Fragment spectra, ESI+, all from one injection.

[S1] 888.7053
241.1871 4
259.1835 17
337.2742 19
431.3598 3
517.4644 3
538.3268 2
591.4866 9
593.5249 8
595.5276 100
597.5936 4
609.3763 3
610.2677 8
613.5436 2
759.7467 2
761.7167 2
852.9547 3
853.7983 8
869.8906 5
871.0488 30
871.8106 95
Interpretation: Tentative composition C57H94NO6+. Eluted at 1506 s.

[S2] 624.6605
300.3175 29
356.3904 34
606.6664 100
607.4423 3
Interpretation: Tentative composition C41H86NO2+. This scan alone may not settle the call. Much of the strong signal is not assigned to this ion. Eluted at 1507 s.

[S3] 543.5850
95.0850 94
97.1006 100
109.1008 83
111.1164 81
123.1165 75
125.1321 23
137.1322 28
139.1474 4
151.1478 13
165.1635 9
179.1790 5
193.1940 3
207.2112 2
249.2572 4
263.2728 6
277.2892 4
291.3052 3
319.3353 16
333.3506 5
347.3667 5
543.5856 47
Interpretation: Tentative composition C39H75+. Confidence 0.82. Eluted at 1510 s.
Annotated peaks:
  543.5856 precursor
  347.3667 C25H47+
  333.3506 C24H45+
  319.3353 C23H43+
  263.2728 C19H35+
  249.2572 C18H33+
  179.1790 C13H23+
  165.1635 C12H21+
  151.1478 C11H19+
  137.1322 C10H17+
  125.1321 C9H17+
  123.1165 C9H15+
  111.1164 C8H15+
  109.1008 C8H13+
  97.1006 C7H13+
  95.0850 C7H11+

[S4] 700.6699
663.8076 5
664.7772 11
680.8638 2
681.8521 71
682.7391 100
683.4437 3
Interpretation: Tentative composition C43H88NO5+. The selected precursor is its M+2 isotope peak. Eluted at 1511 s.

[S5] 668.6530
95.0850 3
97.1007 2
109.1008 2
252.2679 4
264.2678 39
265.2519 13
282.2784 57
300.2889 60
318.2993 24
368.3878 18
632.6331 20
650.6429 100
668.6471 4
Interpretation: Likely the lipid Cer 42:0;O3 (C42H85NO4, [M+H]+). Confidence 0.72. Eluted at 1512 s.
Annotated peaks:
  668.6471 precursor
  650.6429 C42H84NO3+
  632.6331 C42H82NO2+
  368.3878 C24H50NO+
  318.2993 C18H40NO3+
  300.2889 C18H38NO2+
  282.2784 C18H36NO+
  265.2519 C18H33O+
  264.2678 C18H34N+
  252.2679 C17H34N+

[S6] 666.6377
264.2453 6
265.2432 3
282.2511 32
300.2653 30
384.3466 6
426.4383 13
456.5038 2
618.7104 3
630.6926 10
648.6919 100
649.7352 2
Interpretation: Tentative composition C42H84NO4+. This scan alone may not settle the call. Much of the strong signal is not assigned to this ion. Eluted at 1513 s.

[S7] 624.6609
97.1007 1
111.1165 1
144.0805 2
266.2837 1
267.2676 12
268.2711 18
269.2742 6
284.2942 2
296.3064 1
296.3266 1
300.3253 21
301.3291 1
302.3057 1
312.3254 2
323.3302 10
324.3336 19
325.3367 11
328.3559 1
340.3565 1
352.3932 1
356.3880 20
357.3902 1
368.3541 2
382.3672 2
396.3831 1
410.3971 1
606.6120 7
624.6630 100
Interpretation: Tentative composition C41H86NO2+. This scan alone may not settle the call. Confidence 0.77. Eluted at 1516 s.
Annotated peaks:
  624.6630 precursor
  356.3880 C23H50NO+
  352.3932 C24H50N+
  340.3565 C22H46NO+
  328.3559 C21H46NO+
  323.3302 C22H43O+
  312.3254 C20H42NO+
  302.3057 C18H40NO2+
  300.3253 C19H42NO+
  284.2942 C18H38NO+
  267.2676 C18H35O+
  111.1165 C8H15+
  97.1007 C7H13+

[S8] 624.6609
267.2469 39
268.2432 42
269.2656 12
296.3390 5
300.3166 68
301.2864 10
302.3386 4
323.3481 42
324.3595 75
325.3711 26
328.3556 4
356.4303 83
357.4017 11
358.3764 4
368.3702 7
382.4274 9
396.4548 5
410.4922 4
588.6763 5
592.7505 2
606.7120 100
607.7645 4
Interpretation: Tentative composition C41H86NO2+. This scan alone may not settle the call. Much of the strong signal is not assigned to this ion. Eluted at 1517 s.

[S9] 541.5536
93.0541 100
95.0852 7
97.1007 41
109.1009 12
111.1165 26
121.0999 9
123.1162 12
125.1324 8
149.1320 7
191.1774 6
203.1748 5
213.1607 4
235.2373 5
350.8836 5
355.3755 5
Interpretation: Ranked ion formulas (unconfirmed): C35H73O3+ (69% of fragment height). If right, neutral C35H72O3, [M+H]+. Under C35H73O3+: fragment formulas: 149.1320 C11H17+, 125.1324 C9H17+, 123.1162 C9H15+, 121.0999 C9H13+, 111.1165 C8H15+, 109.1009 C8H13+, 97.1007 C7H13+, 95.0852 C7H11+, 93.0541 C3H9O3+. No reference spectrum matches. Eluted at 1517 s.

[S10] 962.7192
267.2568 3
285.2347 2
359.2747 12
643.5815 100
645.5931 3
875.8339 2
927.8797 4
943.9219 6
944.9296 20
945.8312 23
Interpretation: Tentative composition C63H96NO6+. Eluted at 1517 s.
Annotated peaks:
  643.5815 C46H75O+

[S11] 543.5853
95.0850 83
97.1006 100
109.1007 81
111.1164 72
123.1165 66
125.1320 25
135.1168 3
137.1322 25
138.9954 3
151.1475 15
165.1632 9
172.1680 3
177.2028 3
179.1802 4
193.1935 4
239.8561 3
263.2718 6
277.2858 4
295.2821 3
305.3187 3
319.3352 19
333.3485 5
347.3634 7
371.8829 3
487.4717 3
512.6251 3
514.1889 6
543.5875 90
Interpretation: Tentative composition C39H75+. Confidence 0.82. Eluted at 1519 s.
Annotated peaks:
  543.5875 precursor
  319.3352 C23H43+
  263.2718 C19H35+
  165.1632 C12H21+
  151.1475 C11H19+
  137.1322 C10H17+
  125.1320 C9H17+
  123.1165 C9H15+
  111.1164 C8H15+
  109.1007 C8H13+
  97.1006 C7H13+
  95.0850 C7H11+

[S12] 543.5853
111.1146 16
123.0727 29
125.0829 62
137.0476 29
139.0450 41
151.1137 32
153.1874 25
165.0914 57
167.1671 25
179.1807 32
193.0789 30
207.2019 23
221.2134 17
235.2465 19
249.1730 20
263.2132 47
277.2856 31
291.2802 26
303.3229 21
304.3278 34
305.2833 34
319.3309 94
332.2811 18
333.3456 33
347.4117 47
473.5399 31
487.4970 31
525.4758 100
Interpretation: Tentative composition C39H75+. This scan alone may not settle the call. Much of the strong signal is not assigned to this ion. Eluted at 1519 s.

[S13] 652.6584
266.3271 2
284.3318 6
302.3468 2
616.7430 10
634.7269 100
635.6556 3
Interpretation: Composition C42H86NO3+; not identified further. This scan alone may not settle the call. Much of the strong signal is not assigned to this ion. Eluted at 1519 s.

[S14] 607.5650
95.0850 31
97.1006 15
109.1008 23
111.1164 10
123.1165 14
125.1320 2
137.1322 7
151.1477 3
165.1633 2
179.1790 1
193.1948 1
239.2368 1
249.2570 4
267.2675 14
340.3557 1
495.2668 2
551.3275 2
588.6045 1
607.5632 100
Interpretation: Composition C39H75O4+; not identified further. Class: Glycerolipids. Confidence 1.00. Eluted at 1521 s.
Annotated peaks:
  607.5632 precursor
  267.2675 C18H35O+
  249.2570 C18H33+
  239.2368 C16H31O+
  193.1948 C14H25+
  179.1790 C13H23+
  165.1633 C12H21+
  151.1477 C11H19+
  137.1322 C10H17+
  125.1320 C9H17+
  123.1165 C9H15+
  111.1164 C8H15+
  109.1008 C8H13+
  97.1006 C7H13+
  95.0850 C7H11+

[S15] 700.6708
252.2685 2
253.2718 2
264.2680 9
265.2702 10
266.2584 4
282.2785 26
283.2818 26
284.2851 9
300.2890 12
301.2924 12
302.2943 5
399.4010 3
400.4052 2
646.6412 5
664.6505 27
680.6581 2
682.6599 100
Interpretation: Tentative composition C43H88NO5+. The selected precursor is its M+2 isotope peak. Eluted at 1521 s.

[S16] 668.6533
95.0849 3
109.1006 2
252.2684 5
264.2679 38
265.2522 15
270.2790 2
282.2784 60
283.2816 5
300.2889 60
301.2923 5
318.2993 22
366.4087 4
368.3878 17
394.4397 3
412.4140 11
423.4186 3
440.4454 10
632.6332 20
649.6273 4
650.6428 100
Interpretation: Likely the lipid Cer 42:0;O3 (C42H85NO4, [M+H]+). Confidence 0.71. Eluted at 1522 s.
Annotated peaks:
  650.6428 C42H84NO3+
  632.6332 C42H82NO2+
  440.4454 C28H58NO2+
  412.4140 C26H54NO2+
  368.3878 C24H50NO+
  318.2993 C18H40NO3+
  300.2889 C18H38NO2+
  282.2784 C18H36NO+
  265.2522 C18H33O+
  264.2679 C18H34N+
  252.2684 C17H34N+

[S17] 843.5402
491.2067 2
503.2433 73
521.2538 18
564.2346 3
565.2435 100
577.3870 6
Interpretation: Tentative composition C53H71N4O5+. Confidence 0.54. Eluted at 1522 s.
Annotated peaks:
  565.2435 C33H33N4O5+
  521.2538 C32H33N4O3+
  503.2433 C32H31N4O2+

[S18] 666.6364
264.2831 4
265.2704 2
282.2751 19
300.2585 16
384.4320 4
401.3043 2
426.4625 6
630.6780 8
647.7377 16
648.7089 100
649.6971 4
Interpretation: Tentative composition C42H84NO4+. Much of the strong signal is not assigned to this ion. Eluted at 1523 s.

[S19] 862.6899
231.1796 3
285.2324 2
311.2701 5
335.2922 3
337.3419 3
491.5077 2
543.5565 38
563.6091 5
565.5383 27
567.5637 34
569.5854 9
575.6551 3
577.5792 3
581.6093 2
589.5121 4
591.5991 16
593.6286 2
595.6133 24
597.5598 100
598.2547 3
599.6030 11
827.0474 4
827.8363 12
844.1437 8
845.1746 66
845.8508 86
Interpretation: Tentative composition C55H92NO6+. Eluted at 1523 s.

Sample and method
Source given for the study: soil microbial community
Instrument: LTQ Orbitrap Velos Pro
Material: arid grassland soil
Time: 180 min after wet-up
Treatment: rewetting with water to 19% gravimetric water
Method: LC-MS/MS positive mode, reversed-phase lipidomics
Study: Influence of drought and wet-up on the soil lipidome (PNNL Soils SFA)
